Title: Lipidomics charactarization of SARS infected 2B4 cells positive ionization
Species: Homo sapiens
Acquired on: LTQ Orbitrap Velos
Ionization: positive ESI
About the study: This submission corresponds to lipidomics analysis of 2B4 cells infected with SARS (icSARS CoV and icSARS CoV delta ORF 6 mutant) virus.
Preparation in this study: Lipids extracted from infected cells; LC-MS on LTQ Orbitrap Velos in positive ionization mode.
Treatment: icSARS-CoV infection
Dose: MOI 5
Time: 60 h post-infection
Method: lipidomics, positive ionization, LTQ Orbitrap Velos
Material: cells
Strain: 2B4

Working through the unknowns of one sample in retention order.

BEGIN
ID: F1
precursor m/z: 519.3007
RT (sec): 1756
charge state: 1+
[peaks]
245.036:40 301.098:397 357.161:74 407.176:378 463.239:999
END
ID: Losses from the precursor: C4H8 to 463.239. Tentative formulas, best first: C33H44O3P+ (score 0.38, explains 100%). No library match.

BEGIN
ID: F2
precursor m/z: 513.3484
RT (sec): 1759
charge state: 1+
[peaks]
401.224:196[C24H34O3P+] 457.286:999[C28H42O3P+ (loss of C4H8)] 513.348:126[C32H50O3P+ precursor]
END
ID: Best ion formula, uncertain: C32H50O3P+.
Ranked candidates for C32H49O3P [M+H]+: CC(C)COp1oc2c(C(C)(C)C)cc(C(C)(C)C)cc2c2cc(C(C)(C)C)cc(C(C)(C)C)c2o1: 12%; CCCCOp1oc2c(C(C)(C)C)cc(C(C)(C)C)cc2c2cc(C(C)(C)C)cc(C(C)(C)C)c2o1 (in silico): 8%; CC(C)COp1oc2c(CC(C)C)cc(CC(C)C)cc2c2cc(CC(C)C)cc(CC(C)C)c2o1: 4%; other: 76%

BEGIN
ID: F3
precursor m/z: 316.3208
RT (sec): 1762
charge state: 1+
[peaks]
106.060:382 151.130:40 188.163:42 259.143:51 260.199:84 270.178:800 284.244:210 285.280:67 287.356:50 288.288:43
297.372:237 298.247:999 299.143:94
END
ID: Best ion formula, uncertain: C19H42NO2+.

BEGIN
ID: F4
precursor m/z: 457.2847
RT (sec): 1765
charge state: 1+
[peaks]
345.161:100[C20H26O3P+] 401.224:542[C24H34O3P+ (loss of C4H8)] 457.286:999[C28H42O3P+ precursor]
END
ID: Likely formula C28H41O3P ([M+H]+, ion C28H42O3P+).
Ranked candidates for C28H41O3P [M+H]+: CC(C)(C)c1cc(C(C)(C)C)c2op(O)oc3c(C(C)(C)C)cc(C(C)(C)C)cc3c2c1: 27%; other: 73%

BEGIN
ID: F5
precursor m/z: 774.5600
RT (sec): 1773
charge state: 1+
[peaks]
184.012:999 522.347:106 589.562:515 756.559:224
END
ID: Best ion formula, uncertain: C42H81NO9P+.

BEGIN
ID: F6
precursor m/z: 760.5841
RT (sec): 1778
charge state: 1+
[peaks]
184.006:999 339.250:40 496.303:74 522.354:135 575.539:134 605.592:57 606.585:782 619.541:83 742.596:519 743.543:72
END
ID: Best ion formula, uncertain: C42H83NO8P+. This scan alone may not settle the call.

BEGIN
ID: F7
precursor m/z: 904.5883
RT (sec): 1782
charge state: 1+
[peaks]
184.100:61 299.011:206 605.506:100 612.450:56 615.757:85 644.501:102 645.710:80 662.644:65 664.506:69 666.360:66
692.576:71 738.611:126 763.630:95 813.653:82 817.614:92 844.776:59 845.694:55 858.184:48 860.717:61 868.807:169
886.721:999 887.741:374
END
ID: Best ion formula, uncertain: C47H87NO13P+. Some main peaks are unassigned, so the spectrum may be mixed.

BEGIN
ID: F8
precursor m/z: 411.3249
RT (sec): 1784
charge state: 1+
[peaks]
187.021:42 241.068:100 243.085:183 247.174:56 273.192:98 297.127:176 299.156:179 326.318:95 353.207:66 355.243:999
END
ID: The ion is C28H43O2+. This scan alone may not settle the call. Some main peaks are unassigned, so the spectrum may be mixed.

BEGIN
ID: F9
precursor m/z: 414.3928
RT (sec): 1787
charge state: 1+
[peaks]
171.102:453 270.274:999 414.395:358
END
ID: Best ion formula, uncertain: C25H52NO3+. This scan alone may not settle the call. Some main peaks are unassigned, so the spectrum may be mixed.

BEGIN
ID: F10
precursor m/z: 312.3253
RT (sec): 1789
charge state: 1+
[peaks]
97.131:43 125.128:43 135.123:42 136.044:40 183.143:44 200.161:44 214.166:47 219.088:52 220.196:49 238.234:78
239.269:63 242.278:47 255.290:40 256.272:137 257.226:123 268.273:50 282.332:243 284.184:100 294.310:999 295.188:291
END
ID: Best ion formula, uncertain: C20H42NO+.

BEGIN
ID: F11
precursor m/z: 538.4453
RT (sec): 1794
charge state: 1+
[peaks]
298.282:136 520.438:999[C32H58NO4+ (loss of H2O)] 521.417:351[C32H57O5+ (loss of NH3)] 538.453:347
END
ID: Best ion formula, uncertain: C32H60NO5+. This scan alone may not settle the call.

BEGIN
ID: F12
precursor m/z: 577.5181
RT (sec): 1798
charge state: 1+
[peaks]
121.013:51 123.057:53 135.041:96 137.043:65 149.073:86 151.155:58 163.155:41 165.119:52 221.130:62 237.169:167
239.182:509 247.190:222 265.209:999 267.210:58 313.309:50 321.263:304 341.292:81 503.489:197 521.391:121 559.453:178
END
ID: The ion is C37H69O4+. This scan alone may not settle the call.

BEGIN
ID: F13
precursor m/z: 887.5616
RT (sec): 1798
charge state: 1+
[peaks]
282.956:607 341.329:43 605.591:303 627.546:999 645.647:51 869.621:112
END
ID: Best ion formula, uncertain: C47H84O13P+. This scan alone may not settle the call.

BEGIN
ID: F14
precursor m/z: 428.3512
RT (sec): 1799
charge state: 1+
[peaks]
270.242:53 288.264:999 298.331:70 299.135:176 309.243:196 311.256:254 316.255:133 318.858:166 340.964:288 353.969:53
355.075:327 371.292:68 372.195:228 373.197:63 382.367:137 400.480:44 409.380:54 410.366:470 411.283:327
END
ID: Best ion formula, uncertain: C28H46NO2+. This scan alone may not settle the call. Some main peaks are unassigned, so the spectrum may be mixed.

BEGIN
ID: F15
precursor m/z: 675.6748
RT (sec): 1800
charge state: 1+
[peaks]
183.990:415 321.318:44 338.297:999[C25H38+•] 619.347:43 657.459:103
END
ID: Best ion formula, uncertain: C44H87N2O2+. This scan alone may not settle the call.

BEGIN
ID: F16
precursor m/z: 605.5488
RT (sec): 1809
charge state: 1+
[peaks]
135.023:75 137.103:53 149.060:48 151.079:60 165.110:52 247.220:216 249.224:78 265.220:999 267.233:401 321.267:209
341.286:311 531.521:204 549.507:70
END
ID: Best ion formula, uncertain: C39H73O4+.

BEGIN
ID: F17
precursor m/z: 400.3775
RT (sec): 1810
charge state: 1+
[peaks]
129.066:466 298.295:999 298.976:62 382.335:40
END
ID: Best ion formula, uncertain: C24H50NO3+. Some main peaks are unassigned, so the spectrum may be mixed.

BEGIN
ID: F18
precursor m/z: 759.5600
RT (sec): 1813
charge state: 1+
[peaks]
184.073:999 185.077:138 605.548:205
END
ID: Tentative formulas, best first: C41H80N2O8P+ (score 0.19, explains 100%). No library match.

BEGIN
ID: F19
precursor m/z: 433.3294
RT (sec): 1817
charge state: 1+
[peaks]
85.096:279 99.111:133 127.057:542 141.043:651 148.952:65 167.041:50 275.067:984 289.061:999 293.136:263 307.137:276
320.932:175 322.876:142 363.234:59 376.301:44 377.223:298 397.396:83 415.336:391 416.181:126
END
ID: Best ion formula, uncertain: C27H45O4+. This scan alone may not settle the call. Some main peaks are unassigned, so the spectrum may be mixed.

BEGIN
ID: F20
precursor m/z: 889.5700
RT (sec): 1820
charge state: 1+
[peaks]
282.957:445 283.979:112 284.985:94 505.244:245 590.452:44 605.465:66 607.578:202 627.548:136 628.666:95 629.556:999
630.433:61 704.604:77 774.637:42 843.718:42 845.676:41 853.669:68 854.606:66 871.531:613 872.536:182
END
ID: Best ion formula, uncertain: C47H84O13P+. The selected precursor is its M+2 isotope peak.

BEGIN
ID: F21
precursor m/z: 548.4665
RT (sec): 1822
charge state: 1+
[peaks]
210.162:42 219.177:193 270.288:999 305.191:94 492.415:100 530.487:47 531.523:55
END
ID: Best ion formula, uncertain: C34H62NO4+. This scan alone may not settle the call. Some main peaks are unassigned, so the spectrum may be mixed.

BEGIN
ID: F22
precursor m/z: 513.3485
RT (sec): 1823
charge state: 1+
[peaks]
270.279:41 345.161:186[C20H26O3P+] 401.224:751[C24H34O3P+] 457.286:999[C28H42O3P+ (loss of C4H8)] 513.349:602[C32H50O3P+ precursor]
END
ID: Best ion formula, uncertain: C32H50O3P+.
Ranked candidates for C32H49O3P [M+H]+: CC(C)COp1oc2c(C(C)(C)C)cc(C(C)(C)C)cc2c2cc(C(C)(C)C)cc(C(C)(C)C)c2o1: 12%; CCCCOp1oc2c(C(C)(C)C)cc(C(C)(C)C)cc2c2cc(C(C)(C)C)cc(C(C)(C)C)c2o1 (in silico): 8%; CC(C)COp1oc2c(CC(C)C)cc(CC(C)C)cc2c2cc(CC(C)C)cc(CC(C)C)c2o1: 4%; other: 76%
